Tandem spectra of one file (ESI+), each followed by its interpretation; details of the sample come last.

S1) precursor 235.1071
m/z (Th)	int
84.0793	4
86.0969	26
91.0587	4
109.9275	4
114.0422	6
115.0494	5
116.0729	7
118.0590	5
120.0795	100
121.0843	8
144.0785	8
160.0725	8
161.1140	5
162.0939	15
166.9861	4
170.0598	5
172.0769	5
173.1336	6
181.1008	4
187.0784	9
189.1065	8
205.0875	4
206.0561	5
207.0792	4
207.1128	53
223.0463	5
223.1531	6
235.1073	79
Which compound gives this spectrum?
[M+H]+ of C12H14N2O3; a weak lead is CYCLO(-PHE-SER), O=C1NC(Cc2ccccc2)C(=O)NC1CO or something close to it. Class: Carboxylic acids and derivatives. RT 1.4 min.
Assigned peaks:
m/z 84.0793 C5H10N+
m/z 115.0494 C4H7N2O2+
m/z 120.0795 C8H10N+
m/z 170.0598 C11H8NO+ (loss of CH7NO2)
m/z 172.0769 C11H10NO+ (loss of CH5NO2)
m/z 207.1128 C11H15N2O2+ (loss of CO)
m/z 235.1073 C12H15N2O3+ precursor
Possible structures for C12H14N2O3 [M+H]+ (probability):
CYCLO(-PHE-SER), O=C1NC(Cc2ccccc2)C(=O)NC1CO (0.68)
not listed (0.32)

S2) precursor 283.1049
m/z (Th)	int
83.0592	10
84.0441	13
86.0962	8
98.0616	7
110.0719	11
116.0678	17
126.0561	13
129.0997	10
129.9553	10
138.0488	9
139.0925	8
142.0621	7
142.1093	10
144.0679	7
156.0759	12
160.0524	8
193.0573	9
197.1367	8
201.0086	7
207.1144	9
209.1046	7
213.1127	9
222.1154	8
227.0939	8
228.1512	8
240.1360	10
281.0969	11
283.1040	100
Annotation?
Best ion formula, uncertain: C14H16N2NaO3+. This ion alone may not settle the call. RT 1.5 min.

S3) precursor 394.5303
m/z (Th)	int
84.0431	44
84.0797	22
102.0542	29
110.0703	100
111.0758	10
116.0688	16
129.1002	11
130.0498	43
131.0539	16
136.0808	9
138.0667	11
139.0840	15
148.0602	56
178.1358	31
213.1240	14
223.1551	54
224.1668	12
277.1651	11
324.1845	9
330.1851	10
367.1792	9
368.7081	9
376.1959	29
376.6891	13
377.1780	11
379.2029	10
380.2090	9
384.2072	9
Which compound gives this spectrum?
Low-mass fragments fit 116.0688 C5H10NO2+, 102.0542 C4H8NO2+, 84.0797 C5H10N+. Commonly read as 84.0797 (lysine or pipecolate immonium), though other structures fit. No confident formula. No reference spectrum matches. RT 1.3 min.

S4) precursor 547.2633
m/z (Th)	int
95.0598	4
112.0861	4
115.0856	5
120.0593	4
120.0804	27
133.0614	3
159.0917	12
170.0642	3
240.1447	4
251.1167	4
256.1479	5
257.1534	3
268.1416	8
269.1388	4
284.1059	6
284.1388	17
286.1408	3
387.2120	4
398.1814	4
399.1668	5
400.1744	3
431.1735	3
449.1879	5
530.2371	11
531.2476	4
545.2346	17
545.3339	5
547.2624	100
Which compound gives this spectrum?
Ion C24H35N8O7+, likely [M+H]+ of C24H34N8O7; structure open. A better scan would help confirm this. RT 1.5 min.
Assigned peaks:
m/z 95.0598 C5H7N2+
m/z 112.0861 C5H10N3+
m/z 115.0856 C5H11N2O+
m/z 120.0804 C8H10N+
m/z 133.0614 C4H9N2O3+
m/z 159.0917 C10H11N2+
m/z 251.1167 C16H15N2O+
m/z 256.1479 C8H22N3O6+
m/z 284.1388 C16H18N3O2+
m/z 431.1735 C18H23N8O5+
m/z 530.2371 C24H32N7O7+ (loss of NH3)
m/z 547.2624 C24H35N8O7+ precursor
Possible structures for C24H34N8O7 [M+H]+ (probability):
N=C(N)NCCCC(NC(=O)C1CCC(=O)N1)C(=O)NC(Cc1ccccc1)C(=O)NC(CC(N)=O)C(=O)O (in silico) (0.14)
not listed (0.86)

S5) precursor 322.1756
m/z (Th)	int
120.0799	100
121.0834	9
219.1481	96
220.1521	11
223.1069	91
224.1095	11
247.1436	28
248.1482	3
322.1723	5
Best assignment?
Likely Val-Phe-Gly, CC(C)C(N)C(=O)NC(Cc1ccccc1)C(=O)NCC(=O)O or a close isomer (C16H23N3O4, [M+H]+). RT 1.3 min.
Assigned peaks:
m/z 120.0799 C8H10N+
m/z 219.1481 C13H19N2O+
m/z 223.1069 C11H15N2O3+ (loss of C5H9NO)
m/z 247.1436 C14H19N2O2+ (loss of C2H5NO2)
m/z 322.1723 C16H24N3O4+ precursor
Possible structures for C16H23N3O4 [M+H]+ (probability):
Val-Phe-Gly, CC(C)C(N)C(=O)NC(Cc1ccccc1)C(=O)NCC(=O)O (0.79)
not listed (0.21)

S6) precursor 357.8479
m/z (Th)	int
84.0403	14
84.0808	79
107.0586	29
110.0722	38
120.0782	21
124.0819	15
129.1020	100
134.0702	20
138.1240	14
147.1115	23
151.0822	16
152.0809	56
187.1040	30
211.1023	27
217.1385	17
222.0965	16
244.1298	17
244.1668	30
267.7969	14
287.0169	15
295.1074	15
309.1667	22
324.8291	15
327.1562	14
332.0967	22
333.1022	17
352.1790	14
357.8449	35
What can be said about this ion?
Low-mass fragments fit 84.0808 C5H10N+. Commonly read as 84.0808 (lysine or pipecolate immonium), though other structures fit. No confident formula. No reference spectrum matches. RT 1.3 min.

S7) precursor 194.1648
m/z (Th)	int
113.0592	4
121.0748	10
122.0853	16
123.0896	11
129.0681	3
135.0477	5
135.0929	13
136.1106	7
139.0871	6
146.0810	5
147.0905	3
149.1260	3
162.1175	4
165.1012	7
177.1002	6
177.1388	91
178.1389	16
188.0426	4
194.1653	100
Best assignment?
Ion C11H20N3+, likely [M+H]+ of C11H19N3; structure open. A better scan would help confirm this. RT 1.4 min.
Assigned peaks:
m/z 121.0748 C7H9N2+ (loss of C4H11N)
m/z 135.0929 C8H11N2+ (loss of C3H9N)
m/z 136.1106 C9H14N+ (loss of C2H6N2)
m/z 177.1388 C11H17N2+ (loss of NH3)
m/z 194.1653 C11H20N3+ precursor

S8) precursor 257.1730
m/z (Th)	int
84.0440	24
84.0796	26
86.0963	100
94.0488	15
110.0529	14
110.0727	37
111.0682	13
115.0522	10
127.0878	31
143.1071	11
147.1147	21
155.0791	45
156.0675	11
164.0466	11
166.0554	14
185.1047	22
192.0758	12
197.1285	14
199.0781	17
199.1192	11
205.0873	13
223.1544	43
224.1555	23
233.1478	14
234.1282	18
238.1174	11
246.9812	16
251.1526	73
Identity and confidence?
Low-mass fragments fit 86.0963 C5H12N+, 84.0796 C5H10N+. Commonly read as 86.0963 (leucine or isoleucine immonium), 84.0796 (lysine or pipecolate immonium), though other structures fit. No confident formula. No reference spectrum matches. RT 1.3 min.

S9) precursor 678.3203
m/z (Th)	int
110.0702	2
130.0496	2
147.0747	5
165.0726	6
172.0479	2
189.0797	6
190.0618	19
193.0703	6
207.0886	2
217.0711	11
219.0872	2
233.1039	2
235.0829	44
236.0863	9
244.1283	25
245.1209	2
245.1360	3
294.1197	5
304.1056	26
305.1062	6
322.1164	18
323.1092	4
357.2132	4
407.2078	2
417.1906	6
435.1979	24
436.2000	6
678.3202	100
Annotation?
Best ion formula, uncertain: C29H44N9O10+. RT 1.5 min.
Assigned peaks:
m/z 110.0702 C5H8N3+
m/z 130.0496 C5H8NO3+
m/z 233.1039 C11H13N4O2+
m/z 678.3202 C29H44N9O10+ precursor

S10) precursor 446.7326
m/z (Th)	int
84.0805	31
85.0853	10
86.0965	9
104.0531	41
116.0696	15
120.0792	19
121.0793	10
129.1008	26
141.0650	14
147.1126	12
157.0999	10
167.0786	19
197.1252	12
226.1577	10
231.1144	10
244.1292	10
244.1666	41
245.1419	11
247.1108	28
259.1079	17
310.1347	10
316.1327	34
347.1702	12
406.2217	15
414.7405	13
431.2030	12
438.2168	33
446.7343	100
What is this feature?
Low-mass fragments fit 116.0696 C5H10NO2+, 86.0965 C5H12N+, 84.0805 C5H10N+. Commonly read as 86.0965 (leucine or isoleucine immonium), 84.0805 (lysine or pipecolate immonium), though other structures fit. No confident formula. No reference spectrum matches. RT 1.2 min.

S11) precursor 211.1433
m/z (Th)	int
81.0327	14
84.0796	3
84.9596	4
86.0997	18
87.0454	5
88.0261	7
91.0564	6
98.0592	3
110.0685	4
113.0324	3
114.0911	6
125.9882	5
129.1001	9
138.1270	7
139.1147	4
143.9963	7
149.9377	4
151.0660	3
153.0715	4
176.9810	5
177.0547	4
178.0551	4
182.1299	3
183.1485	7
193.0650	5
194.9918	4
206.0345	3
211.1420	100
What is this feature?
Ion formula C11H19N2O2+; adduct and structure open. A better scan would help confirm this. RT 1.3 min.

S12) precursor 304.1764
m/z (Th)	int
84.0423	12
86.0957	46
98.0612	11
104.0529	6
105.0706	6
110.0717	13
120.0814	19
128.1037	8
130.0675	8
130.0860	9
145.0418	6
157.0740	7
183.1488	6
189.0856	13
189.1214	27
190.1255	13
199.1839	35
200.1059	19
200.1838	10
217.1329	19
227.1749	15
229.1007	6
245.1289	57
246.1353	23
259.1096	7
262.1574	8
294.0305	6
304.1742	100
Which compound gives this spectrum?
[M+H]+ of C15H21N5O2; a weak lead is N=C(N)NCCCC1NC(=O)C(Cc2ccccc2)NC1=O or something close to it. A better scan would help confirm this. RT 1.2 min.
Assigned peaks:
m/z 86.0957 C5H12N+
m/z 98.0612 C5H8NO+
m/z 105.0706 C8H9+
m/z 110.0717 C5H8N3+
m/z 120.0814 C8H10N+
m/z 130.0860 C6H12NO2+
m/z 157.0740 C10H9N2+
m/z 183.1488 C10H19N2O+
m/z 200.1059 C13H14NO+
m/z 217.1329 C13H17N2O+ (loss of C2H5N3O)
m/z 245.1289 C14H17N2O2+ (loss of CH5N3)
m/z 246.1353 C12H16N5O+ (loss of C3H6O)
m/z 304.1742 C15H22N5O2+ precursor
Possible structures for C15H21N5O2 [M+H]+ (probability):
N=C(N)NCCCC1NC(=O)C(Cc2ccccc2)NC1=O (0.63)
not listed (0.37)

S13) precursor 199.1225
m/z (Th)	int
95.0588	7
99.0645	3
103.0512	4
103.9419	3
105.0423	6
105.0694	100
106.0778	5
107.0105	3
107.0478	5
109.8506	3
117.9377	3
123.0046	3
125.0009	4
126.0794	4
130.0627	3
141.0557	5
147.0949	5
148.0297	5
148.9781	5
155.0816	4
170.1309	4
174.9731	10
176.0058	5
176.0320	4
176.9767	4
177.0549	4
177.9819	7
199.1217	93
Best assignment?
Best ion formula, uncertain: C13H15N2+. RT 1.5 min.
Assigned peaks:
m/z 95.0588 C5H7N2+
m/z 105.0694 C8H9+ (loss of C5H6N2)
m/z 199.1217 C13H15N2+ precursor
Possible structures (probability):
1-[(3-methylphenyl)methyl]pyridin-1-ium-2-amine, Cc1cccc(C[n+]2ccccc2N)c1 as [M]+ (0.15)
N-(2-phenylethyl)pyridin-2-amine, c1ccc(CCNc2ccccn2)cc1 as [M+H]+ (0.05)
1-[(4-methylphenyl)methyl]pyridin-2-imine, Cc1ccc(Cn2ccccc2=N)cc1 as [M+H]+ (0.04)
not listed (0.76)

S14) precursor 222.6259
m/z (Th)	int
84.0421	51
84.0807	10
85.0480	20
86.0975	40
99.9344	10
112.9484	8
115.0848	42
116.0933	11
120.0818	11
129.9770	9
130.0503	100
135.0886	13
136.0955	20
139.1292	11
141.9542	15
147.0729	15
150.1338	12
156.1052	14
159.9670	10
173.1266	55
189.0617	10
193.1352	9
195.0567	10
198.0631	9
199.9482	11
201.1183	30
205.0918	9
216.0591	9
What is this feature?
No confident formula. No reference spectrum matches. RT 1.4 min.

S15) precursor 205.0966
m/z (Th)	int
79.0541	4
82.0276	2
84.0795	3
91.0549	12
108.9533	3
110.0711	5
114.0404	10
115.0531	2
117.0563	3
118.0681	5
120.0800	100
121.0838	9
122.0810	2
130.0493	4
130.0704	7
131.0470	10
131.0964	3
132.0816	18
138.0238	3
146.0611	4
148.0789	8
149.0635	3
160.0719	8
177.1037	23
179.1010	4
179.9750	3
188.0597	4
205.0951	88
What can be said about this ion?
Ion C11H13N2O2+, likely [M+H]+ of C11H12N2O2; structure open. A better scan would help confirm this. RT 1.4 min.
Assigned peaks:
m/z 91.0549 C7H7+
m/z 120.0800 C8H10N+ (loss of C3H3NO2)
m/z 132.0816 C9H10N+ (loss of C2H3NO2)
m/z 146.0611 C9H8NO+ (loss of C2H5NO)
m/z 205.0951 C11H13N2O2+ precursor
Possible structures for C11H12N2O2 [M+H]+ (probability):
O=C1CNC(=O)C(Cc2ccccc2)N1 (0.38)
5-benzyl-1,3-diazinane-4,6-dione, O=C1NCNC(=O)C1Cc1ccccc1 (0.03)
not listed (0.59)

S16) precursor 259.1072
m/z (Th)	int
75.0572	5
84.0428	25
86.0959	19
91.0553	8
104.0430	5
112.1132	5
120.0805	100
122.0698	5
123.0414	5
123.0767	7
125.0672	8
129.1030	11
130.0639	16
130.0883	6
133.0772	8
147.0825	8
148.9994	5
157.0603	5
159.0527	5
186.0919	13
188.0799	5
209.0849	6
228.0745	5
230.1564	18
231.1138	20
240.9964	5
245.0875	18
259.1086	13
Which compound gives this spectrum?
Ion C14H15N2O3+, likely [M+H]+ of C14H14N2O3; structure open. A better scan would help confirm this. RT 1.2 min.
Assigned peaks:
m/z 84.0428 C4H6NO+
m/z 91.0553 C7H7+
m/z 120.0805 C8H10N+
m/z 130.0639 C9H8N+
m/z 133.0772 C8H9N2+
m/z 157.0603 C6H9N2O3+
m/z 186.0919 C12H12NO+ (loss of C2H3NO2)
m/z 231.1138 C13H15N2O2+ (loss of CO)
m/z 259.1086 C14H15N2O3+ precursor

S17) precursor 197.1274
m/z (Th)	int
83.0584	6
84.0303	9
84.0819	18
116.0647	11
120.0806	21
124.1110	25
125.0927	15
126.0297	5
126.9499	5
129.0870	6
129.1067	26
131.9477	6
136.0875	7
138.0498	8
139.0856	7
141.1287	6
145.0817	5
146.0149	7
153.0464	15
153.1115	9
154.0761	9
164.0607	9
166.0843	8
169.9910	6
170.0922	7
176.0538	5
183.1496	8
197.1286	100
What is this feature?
Best ion formula, uncertain: C10H17N2O2+. A better scan would help confirm this. RT 1.3 min.

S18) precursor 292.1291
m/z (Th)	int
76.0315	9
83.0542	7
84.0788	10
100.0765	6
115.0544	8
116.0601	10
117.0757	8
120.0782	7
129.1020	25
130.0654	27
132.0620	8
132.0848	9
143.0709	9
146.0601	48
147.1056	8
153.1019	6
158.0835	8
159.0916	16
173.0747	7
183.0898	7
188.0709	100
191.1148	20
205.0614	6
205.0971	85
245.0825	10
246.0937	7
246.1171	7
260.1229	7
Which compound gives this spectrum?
Best ion formula, uncertain: C14H18N3O4+. RT 1.4 min.
Assigned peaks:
m/z 100.0765 C5H10NO+
m/z 115.0544 C9H7+
m/z 129.1020 C6H13N2O+
m/z 130.0654 C9H8N+
m/z 143.0709 C7H11O3+
m/z 146.0601 C9H8NO+
m/z 153.1019 C8H13N2O+
m/z 159.0916 C10H11N2+
m/z 183.0898 C12H11N2+
m/z 188.0709 C11H10NO2+
m/z 205.0614 C10H9N2O3+ (loss of C4H9NO)
m/z 205.0971 C11H13N2O2+ (loss of C3H5NO2)
Possible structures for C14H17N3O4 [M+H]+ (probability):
NC(CO)C(=O)NC(Cc1c[nH]c2ccccc12)C(=O)O (0.15)
NC(COC(=O)C(N)Cc1c[nH]c2ccccc12)C(=O)O (0.06)
not listed (0.79)

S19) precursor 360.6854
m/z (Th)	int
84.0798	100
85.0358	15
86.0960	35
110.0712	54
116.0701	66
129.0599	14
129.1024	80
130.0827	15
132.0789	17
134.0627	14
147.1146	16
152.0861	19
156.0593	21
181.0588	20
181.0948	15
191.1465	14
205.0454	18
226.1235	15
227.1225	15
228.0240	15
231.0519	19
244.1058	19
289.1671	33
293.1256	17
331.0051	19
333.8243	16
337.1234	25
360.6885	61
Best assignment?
Low-mass fragments fit 116.0701 C5H10NO2+, 86.0960 C5H12N+, 84.0798 C5H10N+. Commonly read as 86.0960 (leucine or isoleucine immonium), 84.0798 (lysine or pipecolate immonium), though other structures fit. No confident formula. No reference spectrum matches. RT 1.3 min.

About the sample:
Species: Escherichia coli
Mass spectrometer: maXis 4G
Preparation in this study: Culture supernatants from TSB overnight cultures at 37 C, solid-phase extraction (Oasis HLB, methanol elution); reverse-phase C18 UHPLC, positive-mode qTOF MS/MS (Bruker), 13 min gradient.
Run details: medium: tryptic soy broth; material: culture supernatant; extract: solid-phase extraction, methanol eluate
Data set: AMG Bloom Attack
Tags: bacteria, cultures, bloom
Repository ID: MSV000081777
